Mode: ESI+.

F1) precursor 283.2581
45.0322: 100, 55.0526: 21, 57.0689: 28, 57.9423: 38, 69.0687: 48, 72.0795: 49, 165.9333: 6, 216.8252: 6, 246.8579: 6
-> By mass alone: 72.0795 C4H10N+, 69.0687 C5H9+, 57.0689 C4H9+, 55.0526 C4H7+, 45.0322 C2H5O+. No confident formula. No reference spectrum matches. The spectrum may be mixed. Eluted at 1511 s. CE 20.

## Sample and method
Species: Homo sapiens
Mass spectrometer: Bruker TIMS tof MS
Preparation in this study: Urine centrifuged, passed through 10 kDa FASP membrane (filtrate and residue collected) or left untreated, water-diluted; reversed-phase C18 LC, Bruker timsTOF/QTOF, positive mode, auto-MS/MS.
Sample metadata: extract: untreated raw urine; material: urine; chromatography: Reversed phase; Bruker Intensity Solo 1.8 C18-2 (2.1 × 100 mm 1.8 μm 90 Å); factor: Metabolite peak Area; sample source: Urine
Project: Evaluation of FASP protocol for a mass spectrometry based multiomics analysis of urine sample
